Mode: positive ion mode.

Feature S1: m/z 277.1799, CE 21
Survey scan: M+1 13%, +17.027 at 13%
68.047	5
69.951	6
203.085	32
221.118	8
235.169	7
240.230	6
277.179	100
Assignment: Best ion formula, uncertain: C17H25O3+. It comes off at 1364 s.

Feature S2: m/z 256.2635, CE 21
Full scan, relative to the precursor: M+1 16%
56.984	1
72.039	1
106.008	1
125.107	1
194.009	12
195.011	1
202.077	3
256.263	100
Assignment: Best ion formula, uncertain: C16H34NO+. Another ion of the same compound would help confirm this. It comes off at 1368 s.

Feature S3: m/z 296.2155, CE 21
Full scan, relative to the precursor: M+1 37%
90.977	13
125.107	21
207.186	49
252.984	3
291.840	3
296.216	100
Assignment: Candidate ion formulas, none certain: C16H30N3S+ (score 0.56, explains 62%). The first would be C16H29N3S as [M+H]+. Under C16H30N3S+: fragment formulas: 207.186 C13H23N2+, 125.107 C7H13N2+. It comes off at 1367 s.

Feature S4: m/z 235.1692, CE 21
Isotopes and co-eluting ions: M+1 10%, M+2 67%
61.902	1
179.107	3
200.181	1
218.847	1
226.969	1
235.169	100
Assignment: Best ion formula, uncertain: C15H23O2+. It comes off at 1366 s.

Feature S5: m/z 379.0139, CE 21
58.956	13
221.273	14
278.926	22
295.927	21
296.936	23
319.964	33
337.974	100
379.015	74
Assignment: Reads as inorganic or metal-containing ion. It comes off at 1365 s.

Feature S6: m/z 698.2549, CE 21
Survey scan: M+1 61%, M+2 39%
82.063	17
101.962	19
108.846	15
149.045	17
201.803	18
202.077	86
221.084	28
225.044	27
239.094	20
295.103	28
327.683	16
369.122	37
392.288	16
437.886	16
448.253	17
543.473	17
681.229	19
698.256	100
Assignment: Reads as siloxane background ion. This scan alone may not settle the call. It comes off at 1369 s.

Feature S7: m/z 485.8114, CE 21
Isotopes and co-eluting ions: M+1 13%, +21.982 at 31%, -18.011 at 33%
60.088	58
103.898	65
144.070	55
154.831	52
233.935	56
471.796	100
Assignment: Reads as inorganic or metal-containing ion. It comes off at 1364 s.

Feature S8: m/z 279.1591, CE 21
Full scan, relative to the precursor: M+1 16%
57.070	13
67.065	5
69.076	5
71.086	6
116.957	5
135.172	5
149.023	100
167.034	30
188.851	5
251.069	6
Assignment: [M+H]+ of C16H22O4; best candidate, uncertain: MEHP, CCCCC(CC)COC(=O)c1ccccc1C(=O)O. Likely class: Benzene and substituted derivatives. It comes off at 1366 s.
Possible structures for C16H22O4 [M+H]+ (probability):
  66% MEHP, CCCCC(CC)COC(=O)c1ccccc1C(=O)O
  4% Octyl hydrogen phthalate, CCCCCCCCOC(=O)c1ccccc1C(=O)O
  30% not listed
Annotated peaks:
  57.070 C4H9+
  71.086 C5H11+
  149.023 C8H5O3+
  167.034 C8H7O4+

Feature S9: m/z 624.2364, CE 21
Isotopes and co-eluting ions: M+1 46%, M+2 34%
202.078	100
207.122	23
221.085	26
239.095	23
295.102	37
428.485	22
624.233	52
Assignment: Unknown. It comes off at 1369 s.

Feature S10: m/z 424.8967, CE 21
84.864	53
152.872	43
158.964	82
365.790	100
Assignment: Reads as inorganic or metal-containing ion. It comes off at 1366 s.

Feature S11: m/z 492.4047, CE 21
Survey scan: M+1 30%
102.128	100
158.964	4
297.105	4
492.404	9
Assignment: Tentatively CCCCCCNC(=O)CCC(C)C1CCC2C3C(O)CC4CC(O)CCC4(C)C3CC(O)C12C or a related isomer (C30H53NO4, [M+H]+). This scan alone may not settle the call. It comes off at 1364 s.
Possible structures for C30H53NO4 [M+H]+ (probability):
  36% CCCCCCNC(=O)CCC(C)C1CCC2C3C(O)CC4CC(O)CCC4(C)C3CC(O)C12C
  5% CCCCCCNC(=O)CCC(C)C1CCC2C3C(O)C(O)C4CC(O)CCC4(C)C3CCC12C (in silico)
  59% not listed
Annotated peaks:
  102.128 C6H16N+
  492.404 C30H54NO4+ (precursor)

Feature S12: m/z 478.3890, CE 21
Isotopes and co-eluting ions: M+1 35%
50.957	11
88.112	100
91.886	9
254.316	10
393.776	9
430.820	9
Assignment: Best ion formula, uncertain: C29H52NO4+. Likely class: Steroids and steroid derivatives. It comes off at 1366 s.
Annotated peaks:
  88.112 C5H14N+

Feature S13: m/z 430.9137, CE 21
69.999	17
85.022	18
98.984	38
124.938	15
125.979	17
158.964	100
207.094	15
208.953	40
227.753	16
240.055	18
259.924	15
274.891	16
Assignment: Reads as inorganic or metal-containing ion. The spectrum may be mixed. It comes off at 1364 s.

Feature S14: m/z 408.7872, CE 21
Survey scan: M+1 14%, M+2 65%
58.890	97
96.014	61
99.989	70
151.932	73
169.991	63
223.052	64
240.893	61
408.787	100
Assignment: Reads as inorganic or metal-containing ion. This scan alone may not settle the call. It comes off at 1366 s.

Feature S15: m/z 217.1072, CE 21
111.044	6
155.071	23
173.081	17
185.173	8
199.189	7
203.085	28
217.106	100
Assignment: Best ion formula, uncertain: C10H17O5+. This spectrum alone may not be enough to confirm it. It comes off at 1365 s.
Possible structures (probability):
  10% bis(2-hydroxyethyl) hexanedioate, O=C(CCCCC(=O)OCCO)OCCO as [M+H-H2O]+
  10% Lactone G (AA-DEG), O=C1CCCCC(=O)OCCOCCO1 as [M+H]+
  7% 6-[2-(2-hydroxyethoxy)ethoxy]-6-oxohexanoic acid, O=C(O)CCCCC(=O)OCCOCCO as [M+H-H2O]+
  73% not listed
Annotated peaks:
  111.044 C6H7O2+
  155.071 C8H11O3+ (C2H6O2 lost)
  173.081 C8H13O4+ (C2H4O lost)
  217.106 C10H17O5+ (precursor)

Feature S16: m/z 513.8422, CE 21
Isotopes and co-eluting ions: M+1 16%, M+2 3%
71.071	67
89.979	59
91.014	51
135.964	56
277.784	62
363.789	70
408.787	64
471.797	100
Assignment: Reads as inorganic or metal-containing ion. It comes off at 1366 s.

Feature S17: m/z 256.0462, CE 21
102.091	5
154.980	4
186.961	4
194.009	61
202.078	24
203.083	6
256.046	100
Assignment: Ion formula C11H14NO2S2+; adduct and structure open. This scan alone may not settle the call. The spectrum may be mixed. It comes off at 1368 s.
Annotated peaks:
  194.009 C9H8NS2+ (C2H6O2 lost)
  256.046 C11H14NO2S2+ (precursor)

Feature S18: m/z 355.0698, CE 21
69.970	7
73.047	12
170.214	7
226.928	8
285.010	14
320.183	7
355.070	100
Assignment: Reads as siloxane background ion. This scan alone may not settle the call. It comes off at 1366 s.

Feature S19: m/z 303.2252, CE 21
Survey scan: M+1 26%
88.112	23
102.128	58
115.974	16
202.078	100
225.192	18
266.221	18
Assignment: No confident match or formula. It comes off at 1368 s.

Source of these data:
Sample origin: Homo sapiens; human cytomegalovirus
MS platform: Thermo Orbitrap Exploris 240
Study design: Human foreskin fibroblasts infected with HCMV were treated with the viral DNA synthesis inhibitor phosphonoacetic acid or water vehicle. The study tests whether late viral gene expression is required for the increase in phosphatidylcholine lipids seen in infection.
Sample metadata: time: 72 hours post infection; strain: primary human foreskin fibroblasts (HFF); material: cultured primary fibroblast cells; treatment: HCMV infection with vehicle (water); method: positive mode, reversed phase C18
Data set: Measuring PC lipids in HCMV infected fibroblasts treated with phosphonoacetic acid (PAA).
